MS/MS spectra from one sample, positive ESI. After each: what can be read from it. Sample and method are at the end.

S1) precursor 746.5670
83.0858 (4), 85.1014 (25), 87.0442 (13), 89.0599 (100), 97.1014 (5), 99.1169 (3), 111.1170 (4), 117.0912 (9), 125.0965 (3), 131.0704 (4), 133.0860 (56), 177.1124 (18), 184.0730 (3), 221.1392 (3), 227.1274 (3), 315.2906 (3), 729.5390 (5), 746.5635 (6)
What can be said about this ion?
Tentatively CCCCCCCCCCCCCOCCOCCOCCOCCOCCOCCOCCOCCOCCOCCOCCOCCO or a related isomer (C37H76O13, [M+NH4]+). Eluted at 6.4 min.
Assigned peaks: m/z 83.0858 C6H11+; m/z 85.1014 C6H13+; m/z 87.0442 C4H7O2+; m/z 89.0599 C4H9O2+; m/z 97.1014 C7H13+; m/z 111.1170 C8H15+; m/z 117.0912 C6H13O2+; m/z 133.0860 C6H13O3+; m/z 177.1124 C8H17O4+; m/z 729.5390 C37H77O13+ (loss of NH3); m/z 746.5635 C37H80NO13+ precursor
Ranked candidates for C37H76O13 [M+NH4]+: CCCCCCCCCCCCCOCCOCCOCCOCCOCCOCCOCCOCCOCCOCCOCCOCCO 0.37; CC(C)CCCCCCCCCCOCCOCCOCCOCCOCCOCCOCCOCCOCCOCCOCCOCCO 0.04; other 0.59

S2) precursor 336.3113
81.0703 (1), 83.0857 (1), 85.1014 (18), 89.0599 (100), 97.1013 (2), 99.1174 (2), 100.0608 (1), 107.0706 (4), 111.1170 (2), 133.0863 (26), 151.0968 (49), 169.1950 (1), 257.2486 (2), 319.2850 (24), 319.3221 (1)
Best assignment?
Likely Triethylene Glycol Monododecyl Ether, CCCCCCCCCCCCOCCOCCOCCO or a close isomer (C18H38O4, [M+NH4]+). Class: Organooxygen compounds. Eluted at 6.6 min.
Assigned peaks: m/z 85.1014 C6H13+; m/z 107.0706 C4H11O3+; m/z 151.0968 C6H15O4+ (loss of C12H27N); m/z 319.2850 C18H39O4+ (loss of NH3)
Ranked candidates for C18H38O4 [M+NH4]+: Triethylene Glycol Monododecyl Ether, CCCCCCCCCCCCOCCOCCOCCO 0.72; 2-[2-[2-(10-methylundecoxy)ethoxy]ethoxy]ethanol, CC(C)CCCCCCCCCOCCOCCOCCO 0.06; 2-[2-[2-(3-methylundecoxy)ethoxy]ethoxy]ethanol, CCCCCCCCC(C)CCOCCOCCOCCO 0.05; 2-[2-[2-(9-methylundecoxy)ethoxy]ethoxy]ethanol, CCC(C)CCCCCCCCOCCOCCOCCO 0.04; 2-[2-[2-(5-methylundecoxy)ethoxy]ethoxy]ethanol, CCCCCCC(C)CCCCOCCOCCOCCO 0.03; other 0.10

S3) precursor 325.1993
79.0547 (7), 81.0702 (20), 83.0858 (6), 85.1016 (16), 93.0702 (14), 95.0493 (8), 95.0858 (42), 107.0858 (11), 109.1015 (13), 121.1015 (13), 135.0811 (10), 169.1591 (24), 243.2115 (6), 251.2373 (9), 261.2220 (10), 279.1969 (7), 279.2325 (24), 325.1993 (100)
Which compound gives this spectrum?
Likely formula C16H30O5 ([M+Na]+, ion C16H30NaO5+). This ion alone may not settle the call. Eluted at 6.7 min.
Assigned peaks: m/z 79.0547 C6H7+; m/z 81.0702 C6H9+; m/z 83.0858 C6H11+; m/z 85.1016 C6H13+; m/z 93.0702 C7H9+; m/z 95.0493 C6H7O+; m/z 95.0858 C7H11+; m/z 107.0858 C8H11+; m/z 109.1015 C8H13+; m/z 121.1015 C9H13+; m/z 135.0811 C9H11O+ (loss of C7H19NaO4); m/z 169.1591 C11H21O+ (loss of C5H9NaO4); m/z 325.1993 C16H30NaO5+ precursor

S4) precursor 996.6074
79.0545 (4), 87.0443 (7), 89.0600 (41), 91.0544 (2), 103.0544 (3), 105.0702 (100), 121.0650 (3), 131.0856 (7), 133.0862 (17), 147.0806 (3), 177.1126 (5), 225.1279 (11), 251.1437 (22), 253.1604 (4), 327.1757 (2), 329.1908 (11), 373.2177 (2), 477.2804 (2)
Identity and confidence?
Fragments with one fitting formula: 133.0862 C6H13O3+, 131.0856 C10H11+, 105.0702 C8H9+, 89.0600 C4H9O2+, 87.0443 C4H7O2+. No formula scored well. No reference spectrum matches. Eluted at 6.7 min.

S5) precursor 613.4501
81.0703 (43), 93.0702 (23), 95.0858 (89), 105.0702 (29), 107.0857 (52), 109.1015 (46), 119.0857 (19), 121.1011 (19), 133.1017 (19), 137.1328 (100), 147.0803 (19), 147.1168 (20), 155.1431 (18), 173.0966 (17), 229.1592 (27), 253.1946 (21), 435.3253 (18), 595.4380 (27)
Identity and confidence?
Neutral losses: H2O to 595.4380. Ranked ion formulas (unconfirmed): C38H61O6+, score 0.53; C37H62N2O3P+, score 0.14. Assuming C38H61O6+: fragment formulas: 595.4380 C38H59O5+, 435.3253 C30H43O2+, 253.1946 C19H25+, 229.1592 C16H21O+, 173.0966 C12H13O+, 155.1431 C10H19O+, 147.1168 C11H15+, 147.0803 C10H11O+, 137.1328 C10H17+, 133.1017 C10H13+, 121.1011 C9H13+, 119.0857 C9H11+, 109.1015 C8H13+, 107.0857 C8H11+, 105.0702 C8H9+, 95.0858 C7H11+, 93.0702 C7H9+, 81.0703 C6H9+. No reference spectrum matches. Eluted at 6.7 min.

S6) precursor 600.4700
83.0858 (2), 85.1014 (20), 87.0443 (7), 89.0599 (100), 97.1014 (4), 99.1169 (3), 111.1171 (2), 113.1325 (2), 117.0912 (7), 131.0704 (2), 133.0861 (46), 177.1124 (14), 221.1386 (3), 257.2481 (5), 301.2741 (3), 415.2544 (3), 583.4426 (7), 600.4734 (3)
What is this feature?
Tentatively CCCCCCCCCCOCC(C)OCC(C)OCCOCCOCCOCCOCCOCCOCCO or a related isomer (C30H62O10, [M+NH4]+). Class: Organooxygen compounds. Eluted at 6.5 min.
Assigned peaks: m/z 85.1014 C6H13+; m/z 87.0443 C4H7O2+; m/z 89.0599 C4H9O2+; m/z 117.0912 C6H13O2+; m/z 133.0861 C6H13O3+; m/z 177.1124 C8H17O4+; m/z 257.2481 C16H33O2+; m/z 583.4426 C30H63O10+ (loss of NH3); m/z 600.4734 C30H66NO10+ precursor
Ranked candidates for C30H62O10 [M+NH4]+: CCCCCCCCCCOCC(C)OCC(C)OCCOCCOCCOCCOCCOCCOCCO 0.51; Polidocanol, CCCCCCCCCCCCOCCOCCOCCOCCOCCOCCOCCOCCOCCO 0.03; other 0.46

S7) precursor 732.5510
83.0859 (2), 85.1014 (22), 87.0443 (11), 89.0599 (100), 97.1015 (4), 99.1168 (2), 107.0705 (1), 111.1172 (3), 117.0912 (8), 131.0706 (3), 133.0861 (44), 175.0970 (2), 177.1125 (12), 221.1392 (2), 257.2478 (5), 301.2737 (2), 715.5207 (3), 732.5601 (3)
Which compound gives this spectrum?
Tentatively CCCCCCCCCCCCOCCOCCOCCOCCOCCOCCOCCOCCOCCOCCOCCOCCO or a related isomer (C36H74O13, [M+NH4]+). Class: Organooxygen compounds. Eluted at 6.5 min.
Assigned peaks: m/z 85.1014 C6H13+; m/z 87.0443 C4H7O2+; m/z 89.0599 C4H9O2+; m/z 97.1015 C7H13+; m/z 117.0912 C6H13O2+; m/z 133.0861 C6H13O3+; m/z 177.1125 C8H17O4+; m/z 257.2478 C16H33O2+
Ranked candidates for C36H74O13 [M+NH4]+: CCCCCCCCCCCCOCCOCCOCCOCCOCCOCCOCCOCCOCCOCCOCCOCCO 0.55; other 0.45

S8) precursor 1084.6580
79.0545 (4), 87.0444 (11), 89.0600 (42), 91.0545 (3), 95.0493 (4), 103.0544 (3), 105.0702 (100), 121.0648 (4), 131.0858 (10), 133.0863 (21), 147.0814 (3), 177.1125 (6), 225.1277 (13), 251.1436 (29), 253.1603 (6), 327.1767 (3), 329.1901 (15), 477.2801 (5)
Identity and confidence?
Fragments with one fitting formula: 133.0863 C6H13O3+, 131.0858 C10H11+, 105.0702 C8H9+, 89.0600 C4H9O2+, 87.0444 C4H7O2+. No formula scored well. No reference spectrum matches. Eluted at 6.7 min.

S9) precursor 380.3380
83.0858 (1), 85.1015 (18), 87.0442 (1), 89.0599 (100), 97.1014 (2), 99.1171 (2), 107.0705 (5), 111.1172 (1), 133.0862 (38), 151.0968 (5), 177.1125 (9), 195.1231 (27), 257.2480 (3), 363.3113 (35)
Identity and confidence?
Likely 3,6,9,12-Tetraoxatetracosan-1-ol, CCCCCCCCCCCCOCCOCCOCCOCCO or a close isomer (C20H42O5, [M+NH4]+). Class: Organooxygen compounds. Eluted at 6.6 min.
Assigned peaks: m/z 85.1015 C6H13+; m/z 107.0705 C4H11O3+; m/z 151.0968 C6H15O4+; m/z 195.1231 C8H19O5+ (loss of C12H27N); m/z 363.3113 C20H43O5+ (loss of NH3)
Ranked candidates for C20H42O5 [M+NH4]+: 3,6,9,12-Tetraoxatetracosan-1-ol, CCCCCCCCCCCCOCCOCCOCCOCCO 0.83; 2-[2-[2-[2-(3-methylundecoxy)ethoxy]ethoxy]ethoxy]ethanol, CCCCCCCCC(C)CCOCCOCCOCCOCCO 0.06; other 0.11

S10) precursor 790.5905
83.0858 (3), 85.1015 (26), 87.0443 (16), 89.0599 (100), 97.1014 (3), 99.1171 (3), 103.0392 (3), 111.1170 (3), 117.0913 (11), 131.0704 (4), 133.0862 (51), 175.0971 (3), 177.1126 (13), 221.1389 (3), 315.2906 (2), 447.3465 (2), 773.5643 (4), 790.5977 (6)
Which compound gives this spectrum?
Likely formula C39H80O14 ([M+NH4]+, ion C39H84NO14+). Eluted at 6.5 min.
Assigned peaks: m/z 85.1015 C6H13+; m/z 87.0443 C4H7O2+; m/z 89.0599 C4H9O2+; m/z 117.0913 C6H13O2+; m/z 131.0704 C6H11O3+; m/z 133.0862 C6H13O3+; m/z 177.1126 C8H17O4+; m/z 790.5977 C39H84NO14+ precursor
Ranked candidates for C39H80O14 [M+NH4]+: CCCCCCCCCCCCCOCCOCCOCCOCCOCCOCCOCCOCCOCCOCCOCCOCCOCCO 0.45; CC(C)CCCCCCCCCCOCCOCCOCCOCCOCCOCCOCCOCCOCCOCCOCCOCCOCCO 0.05; other 0.50

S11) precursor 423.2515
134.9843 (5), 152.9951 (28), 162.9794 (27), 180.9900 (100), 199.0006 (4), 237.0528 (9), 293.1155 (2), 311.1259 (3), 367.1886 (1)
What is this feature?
Tentatively dibutyl 2-dibutoxyphosphorylbutanedioate, CCCCOC(=O)CC(C(=O)OCCCC)P(=O)(OCCCC)OCCCC (C20H39O7P, [M+H]+). Class: Organic phosphonic acids and derivatives. Eluted at 6.7 min.
Assigned peaks: m/z 134.9843 C3H4O4P+; m/z 152.9951 C3H6O5P+; m/z 162.9794 C4H4O5P+; m/z 180.9900 C4H6O6P+; m/z 199.0006 C4H8O7P+; m/z 237.0528 C8H14O6P+ (loss of C12H26O)
Ranked candidates for C20H39O7P [M+H]+: dibutyl 2-dibutoxyphosphorylbutanedioate, CCCCOC(=O)CC(C(=O)OCCCC)P(=O)(OCCCC)OCCCC 0.64; other 0.36

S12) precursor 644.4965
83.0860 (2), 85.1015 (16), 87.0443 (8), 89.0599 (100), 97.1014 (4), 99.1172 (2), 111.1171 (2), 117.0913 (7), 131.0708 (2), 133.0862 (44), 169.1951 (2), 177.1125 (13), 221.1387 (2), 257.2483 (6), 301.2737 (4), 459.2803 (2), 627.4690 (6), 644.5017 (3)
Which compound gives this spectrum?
Tentatively CCCCCCCCCCCCOCCOCCOCCOCCOCCOCCOCCOCCOCCOCCO or a related isomer (C32H66O11, [M+NH4]+). Class: Organooxygen compounds. Eluted at 6.5 min.
Assigned peaks: m/z 85.1015 C6H13+; m/z 87.0443 C4H7O2+; m/z 89.0599 C4H9O2+; m/z 117.0913 C6H13O2+; m/z 133.0862 C6H13O3+; m/z 177.1125 C8H17O4+; m/z 257.2483 C16H33O2+; m/z 627.4690 C32H67O11+ (loss of NH3); m/z 644.5017 C32H70NO11+ precursor
Ranked candidates for C32H66O11 [M+NH4]+: CCCCCCCCCCCCOCCOCCOCCOCCOCCOCCOCCOCCOCCOCCO 0.67; CC(C)CC(C)CC(CC(C)C)OCCOCCOCCOCCOCCOCCOCCOCCOCCOCCO 0.03; other 0.30

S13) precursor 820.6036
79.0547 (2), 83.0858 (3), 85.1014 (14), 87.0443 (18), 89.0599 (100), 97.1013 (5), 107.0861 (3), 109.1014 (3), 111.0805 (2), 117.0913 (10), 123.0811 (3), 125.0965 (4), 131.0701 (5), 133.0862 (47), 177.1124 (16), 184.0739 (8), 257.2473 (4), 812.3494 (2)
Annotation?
Tentatively CCCCCCCCCCCCOCCOCCOCCOCCOCCOCCOCCOCCOCCOCCOCCOCCOCCOCCO or a related isomer (C40H82O15, [M+NH4]+). Class: Organooxygen compounds. Eluted at 6.5 min.
Assigned peaks: m/z 85.1014 C6H13+; m/z 87.0443 C4H7O2+; m/z 89.0599 C4H9O2+; m/z 97.1013 C7H13+; m/z 117.0913 C6H13O2+; m/z 131.0701 C6H11O3+; m/z 133.0862 C6H13O3+; m/z 177.1124 C8H17O4+
Ranked candidates for C40H82O15 [M+NH4]+: CCCCCCCCCCCCOCCOCCOCCOCCOCCOCCOCCOCCOCCOCCOCCOCCOCCOCCO 0.54; other 0.46

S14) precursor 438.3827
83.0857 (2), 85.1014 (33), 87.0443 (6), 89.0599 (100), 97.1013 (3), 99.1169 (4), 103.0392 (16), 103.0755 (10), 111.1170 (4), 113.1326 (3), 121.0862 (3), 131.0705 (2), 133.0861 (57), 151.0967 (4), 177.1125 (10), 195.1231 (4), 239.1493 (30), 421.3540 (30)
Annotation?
Fragments with one fitting formula: 133.0861 C6H13O3+, 103.0755 C5H11O2+, 103.0392 C4H7O3+, 89.0599 C4H9O2+, 87.0443 C4H7O2+, 85.1014 C6H13+. No formula scored well. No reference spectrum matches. Eluted at 6.6 min.

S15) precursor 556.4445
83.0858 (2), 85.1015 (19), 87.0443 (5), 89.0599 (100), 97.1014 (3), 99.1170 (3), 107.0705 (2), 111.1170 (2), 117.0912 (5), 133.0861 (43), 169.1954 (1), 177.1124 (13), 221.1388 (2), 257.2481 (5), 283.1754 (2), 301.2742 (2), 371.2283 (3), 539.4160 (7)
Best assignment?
Tentatively Octaethylene glycol monododecyl ether, CCCCCCCCCCCCOCCOCCOCCOCCOCCOCCOCCOCCO or a related isomer (C28H58O9, [M+NH4]+). Class: Organooxygen compounds. Eluted at 6.5 min.
Assigned peaks: m/z 85.1015 C6H13+; m/z 87.0443 C4H7O2+; m/z 89.0599 C4H9O2+; m/z 117.0912 C6H13O2+; m/z 133.0861 C6H13O3+; m/z 177.1124 C8H17O4+; m/z 257.2481 C16H33O2+; m/z 539.4160 C28H59O9+ (loss of NH3)
Ranked candidates for C28H58O9 [M+NH4]+: Octaethylene glycol monododecyl ether, CCCCCCCCCCCCOCCOCCOCCOCCOCCOCCOCCOCCO 0.58; other 0.42

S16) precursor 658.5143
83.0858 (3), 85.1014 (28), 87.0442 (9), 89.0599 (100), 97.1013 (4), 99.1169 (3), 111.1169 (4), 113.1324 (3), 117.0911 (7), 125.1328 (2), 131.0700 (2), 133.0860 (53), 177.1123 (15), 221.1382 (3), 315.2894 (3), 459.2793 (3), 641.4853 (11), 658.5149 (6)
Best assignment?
Tentatively C13-Alcohol-10-ethoxylate, CCCCCCCCCCCCCOCCOCCOCCOCCOCCOCCOCCOCCOCCOCCO or a related isomer (C33H68O11, [M+NH4]+). Class: Organooxygen compounds. Eluted at 6.4 min.
Assigned peaks: m/z 85.1014 C6H13+; m/z 87.0442 C4H7O2+; m/z 89.0599 C4H9O2+; m/z 111.1169 C8H15+; m/z 117.0911 C6H13O2+; m/z 133.0860 C6H13O3+; m/z 177.1123 C8H17O4+; m/z 641.4853 C33H69O11+ (loss of NH3); m/z 658.5149 C33H72NO11+ precursor
Ranked candidates for C33H68O11 [M+NH4]+: C13-Alcohol-10-ethoxylate, CCCCCCCCCCCCCOCCOCCOCCOCCOCCOCCOCCOCCOCCOCCO 0.41; CC(C)CCCCCCCCCCOCCOCCOCCOCCOCCOCCOCCOCCOCCOCCO 0.05; other 0.54

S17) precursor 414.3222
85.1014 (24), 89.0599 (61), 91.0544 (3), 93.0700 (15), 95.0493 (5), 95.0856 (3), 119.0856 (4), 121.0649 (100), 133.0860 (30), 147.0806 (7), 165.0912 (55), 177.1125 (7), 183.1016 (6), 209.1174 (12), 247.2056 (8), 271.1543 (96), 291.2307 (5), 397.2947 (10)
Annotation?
Likely formula C23H40O5 ([M+NH4]+, ion C23H44NO5+). Eluted at 6.5 min.
Assigned peaks: m/z 85.1014 C6H13+; m/z 93.0700 C7H9+; m/z 95.0493 C6H7O+; m/z 119.0856 C9H11+; m/z 121.0649 C8H9O+; m/z 147.0806 C10H11O+; m/z 165.0912 C10H13O2+; m/z 183.1016 C10H15O3+; m/z 209.1174 C12H17O3+; m/z 271.1543 C14H23O5+ (loss of C9H21N); m/z 397.2947 C23H41O5+ (loss of NH3)
Ranked candidates for C23H40O5 [M+NH4]+: CCCCCCC(C)(C)c1ccc(OCCOCCOCCOCCO)cc1 0.30; other 0.70

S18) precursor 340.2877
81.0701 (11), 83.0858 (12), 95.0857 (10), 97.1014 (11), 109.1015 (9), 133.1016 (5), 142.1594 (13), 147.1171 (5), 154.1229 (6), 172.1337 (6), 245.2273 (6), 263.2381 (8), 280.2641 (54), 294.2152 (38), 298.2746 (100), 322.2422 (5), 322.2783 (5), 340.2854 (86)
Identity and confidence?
Tentative composition C20H38NO3+. Eluted at 6.7 min.
Assigned peaks: m/z 81.0701 C6H9+; m/z 83.0858 C6H11+; m/z 95.0857 C7H11+; m/z 97.1014 C7H13+; m/z 109.1015 C8H13+; m/z 133.1016 C10H13+; m/z 142.1594 C9H20N+ (loss of C11H18O3); m/z 147.1171 C11H15+ (loss of C9H23NO3); m/z 154.1229 C9H16NO+ (loss of C11H22O2); m/z 172.1337 C9H18NO2+ (loss of C11H20O); m/z 245.2273 C18H29+ (loss of C2H9NO3); m/z 263.2381 C18H31O+ (loss of C2H7NO2); m/z 280.2641 C18H34NO+ (loss of C2H4O2); m/z 298.2746 C18H36NO2+ (loss of C2H2O); m/z 340.2854 C20H38NO3+ precursor

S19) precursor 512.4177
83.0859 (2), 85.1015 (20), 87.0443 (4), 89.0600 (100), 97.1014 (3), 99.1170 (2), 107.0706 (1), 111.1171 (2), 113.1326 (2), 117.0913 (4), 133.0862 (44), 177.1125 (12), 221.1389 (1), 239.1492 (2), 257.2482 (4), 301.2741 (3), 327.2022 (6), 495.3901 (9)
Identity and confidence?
Likely Dodecylheptaglycol, CCCCCCCCCCCCOCCOCCOCCOCCOCCOCCOCCO or a close isomer (C26H54O8, [M+NH4]+). Class: Organooxygen compounds. Eluted at 6.5 min.
Assigned peaks: m/z 85.1015 C6H13+; m/z 89.0600 C4H9O2+; m/z 117.0913 C6H13O2+; m/z 133.0862 C6H13O3+; m/z 177.1125 C8H17O4+; m/z 257.2482 C16H33O2+; m/z 327.2022 C14H31O8+ (loss of C12H27N); m/z 495.3901 C26H55O8+ (loss of NH3)
Ranked candidates for C26H54O8 [M+NH4]+: Dodecylheptaglycol, CCCCCCCCCCCCOCCOCCOCCOCCOCCOCCOCCO 0.70; other 0.30

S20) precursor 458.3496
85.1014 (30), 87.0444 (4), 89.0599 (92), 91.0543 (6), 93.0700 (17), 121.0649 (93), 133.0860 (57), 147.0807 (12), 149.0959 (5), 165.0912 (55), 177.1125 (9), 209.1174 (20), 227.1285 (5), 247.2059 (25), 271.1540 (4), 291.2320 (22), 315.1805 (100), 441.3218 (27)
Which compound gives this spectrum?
Tentatively CCCCCCCCCc1ccc(OCCOCCOCCOCCOCCO)cc1 or a related isomer (C25H44O6, [M+NH4]+). Class: Benzene and substituted derivatives. Eluted at 6.4 min.
Assigned peaks: m/z 85.1014 C6H13+; m/z 87.0444 C4H7O2+; m/z 91.0543 C7H7+; m/z 93.0700 C7H9+; m/z 121.0649 C8H9O+; m/z 147.0807 C10H11O+; m/z 149.0959 C10H13O+; m/z 165.0912 C10H13O2+; m/z 209.1174 C12H17O3+; m/z 227.1285 C12H19O4+; m/z 247.2059 C17H27O+; m/z 271.1540 C14H23O5+ (loss of C11H25NO); m/z 315.1805 C16H27O6+ (loss of C9H21N); m/z 441.3218 C25H45O6+ (loss of NH3)
Ranked candidates for C25H44O6 [M+NH4]+: CCCCCCC(C)(C)c1ccc(OCCOCCOCCOCCOCCO)cc1 0.28; CCCCCCCCCc1ccc(OCCOCCOCCOCCOCCO)cc1 0.14; other 0.58

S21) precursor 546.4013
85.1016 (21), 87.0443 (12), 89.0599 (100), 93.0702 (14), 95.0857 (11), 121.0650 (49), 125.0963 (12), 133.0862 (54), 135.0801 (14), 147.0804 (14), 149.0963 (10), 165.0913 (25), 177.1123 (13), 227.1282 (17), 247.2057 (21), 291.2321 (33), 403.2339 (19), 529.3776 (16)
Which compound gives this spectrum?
Tentatively CCCCCCCCCc1ccc(OCCOCCOCCOCCOCCOCCOCCO)cc1 or a related isomer (C29H52O8, [M+NH4]+). Eluted at 6.5 min.
Assigned peaks: m/z 85.1016 C6H13+; m/z 87.0443 C4H7O2+; m/z 93.0702 C7H9+; m/z 95.0857 C7H11+; m/z 121.0650 C8H9O+; m/z 125.0963 C8H13O+; m/z 135.0801 C9H11O+; m/z 147.0804 C10H11O+; m/z 149.0963 C10H13O+; m/z 165.0913 C10H13O2+; m/z 227.1282 C12H19O4+; m/z 247.2057 C17H27O+; m/z 291.2321 C19H31O2+; m/z 403.2339 C20H35O8+ (loss of C9H21N)
Ranked candidates for C29H52O8 [M+NH4]+: CCCCCCCCCc1ccc(OCCOCCOCCOCCOCCOCCOCCO)cc1 0.23; CCCCCCC(C)(C)c1ccc(OCCOCCOCCOCCOCCOCCOCCO)cc1 0.11; CCCCCCCCCc1ccccc1OCCOCCOCCOCCOCCOCCOCCO 0.05; CCC(C)CCC(CC)c1ccc(OCCOCCOCCOCCOCCOCCOCCO)cc1 0.04; other 0.57

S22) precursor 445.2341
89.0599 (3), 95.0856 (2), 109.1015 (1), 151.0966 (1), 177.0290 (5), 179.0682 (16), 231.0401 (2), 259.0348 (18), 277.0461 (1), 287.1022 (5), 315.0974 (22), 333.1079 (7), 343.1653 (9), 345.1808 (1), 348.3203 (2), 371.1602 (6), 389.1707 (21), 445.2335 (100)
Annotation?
Tentatively dibutyl 2-dibutoxyphosphorylbutanedioate, CCCCOC(=O)CC(C(=O)OCCCC)P(=O)(OCCCC)OCCCC (C20H39O7P, [M+Na]+). Class: Organic phosphonic acids and derivatives. Eluted at 6.7 min.
Assigned peaks: m/z 89.0599 C4H9O2+; m/z 95.0856 C7H11+; m/z 109.1015 C8H13+; m/z 151.0966 C6H15O4+; m/z 177.0290 C4H11NaO4P+; m/z 179.0682 C8H12NaO3+; m/z 231.0401 C7H13NaO5P+; m/z 259.0348 C8H13NaO6P+ (loss of C12H26O); m/z 277.0461 C8H15NaO7P+ (loss of C12H24); m/z 287.1022 C11H21NaO5P+ (loss of C9H18O2); m/z 315.0974 C12H21NaO6P+ (loss of C8H18O); m/z 333.1079 C12H23NaO7P+ (loss of C8H16); m/z 343.1653 C15H29NaO5P+ (loss of C5H10O2); m/z 345.1808 C15H31NaO5P+ (loss of C5H8O2); m/z 371.1602 C16H29NaO6P+ (loss of C4H10O); m/z 389.1707 C16H31NaO7P+ (loss of C4H8); m/z 445.2335 C20H39NaO7P+ precursor
Ranked candidates for C20H39O7P [M+Na]+: dibutyl 2-dibutoxyphosphorylbutanedioate, CCCCOC(=O)CC(C(=O)OCCCC)P(=O)(OCCCC)OCCCC 0.53; CC(C)COC(=O)CC(C(=O)OCC(C)C)P(=O)(OCC(C)C)OCC(C)C (in silico) 0.06; other 0.41

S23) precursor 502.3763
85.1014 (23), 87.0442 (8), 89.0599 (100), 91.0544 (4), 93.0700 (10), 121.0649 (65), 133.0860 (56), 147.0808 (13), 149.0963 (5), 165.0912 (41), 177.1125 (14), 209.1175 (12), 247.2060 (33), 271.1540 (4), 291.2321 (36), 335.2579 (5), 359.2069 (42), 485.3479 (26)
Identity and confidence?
Tentatively CCCCCCCCCc1ccc(OCCOCCOCCOCCOCCOCCO)cc1 or a related isomer (C27H48O7, [M+NH4]+). Class: Benzene and substituted derivatives. Eluted at 6.4 min.
Assigned peaks: m/z 85.1014 C6H13+; m/z 87.0442 C4H7O2+; m/z 93.0700 C7H9+; m/z 121.0649 C8H9O+; m/z 147.0808 C10H11O+; m/z 149.0963 C10H13O+; m/z 165.0912 C10H13O2+; m/z 209.1175 C12H17O3+; m/z 247.2060 C17H27O+; m/z 359.2069 C18H31O7+ (loss of C9H21N); m/z 485.3479 C27H49O7+ (loss of NH3)
Ranked candidates for C27H48O7 [M+NH4]+: CCCCCCC(C)(C)c1ccc(OCCOCCOCCOCCOCCOCCO)cc1 0.21; CCCCCCCCCc1ccc(OCCOCCOCCOCCOCCOCCO)cc1 0.14; other 0.65

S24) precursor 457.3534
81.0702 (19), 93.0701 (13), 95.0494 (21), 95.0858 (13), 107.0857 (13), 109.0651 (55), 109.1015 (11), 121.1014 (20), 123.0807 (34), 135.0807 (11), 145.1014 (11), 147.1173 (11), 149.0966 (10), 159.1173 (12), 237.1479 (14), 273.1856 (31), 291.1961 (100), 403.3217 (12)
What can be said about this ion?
Neutral losses: 3 H2O to 403.3217. Ranked ion formulas (unconfirmed): C26H49O6+, score 0.61. Top candidate: [M+H]+ of C26H48O6. Assuming C26H49O6+: peaks explained: 403.3217 C26H43O3+, 237.1479 C14H21O3+, 159.1173 C12H15+, 149.0966 C10H13O+, 147.1173 C11H15+, 145.1014 C11H13+, 135.0807 C9H11O+, 123.0807 C8H11O+, 121.1014 C9H13+, 109.1015 C8H13+, 109.0651 C7H9O+, 107.0857 C8H11+, 95.0858 C7H11+, 95.0494 C6H7O+, 93.0701 C7H9+, 81.0702 C6H9+. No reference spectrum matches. Eluted at 6.5 min.

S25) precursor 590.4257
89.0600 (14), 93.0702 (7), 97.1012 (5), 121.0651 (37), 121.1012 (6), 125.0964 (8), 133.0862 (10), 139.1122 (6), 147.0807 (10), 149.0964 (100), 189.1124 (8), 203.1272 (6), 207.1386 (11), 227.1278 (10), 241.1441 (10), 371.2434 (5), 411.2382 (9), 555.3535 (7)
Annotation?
Tentative composition C31H60NO9+. This scan alone may not settle the call. Eluted at 6.5 min.
Assigned peaks: m/z 93.0702 C7H9+; m/z 97.1012 C7H13+; m/z 121.0651 C8H9O+; m/z 121.1012 C9H13+; m/z 125.0964 C8H13O+; m/z 139.1122 C9H15O+; m/z 147.0807 C10H11O+; m/z 149.0964 C10H13O+; m/z 189.1124 C9H17O4+; m/z 203.1272 C10H19O4+; m/z 207.1386 C13H19O2+; m/z 227.1278 C12H19O4+; m/z 241.1441 C13H21O4+; m/z 371.2434 C20H35O6+
Ranked candidates for C31H56O9 [M+NH4]+: CCCCCCCCCc1ccc(OCCOCCOCCOCCOCCOCCOCCOCCO)cc1 0.14; CCCCCCCCCc1ccccc1OCCOCCOCCOCCOCCOCCOCCOCCO 0.03; other 0.83

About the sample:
Study organism: Homo sapiens
Instrument: Q Exactive
Extract: ethanol
Setting: house
Material: surface swab
Project: Homechem LCMS data
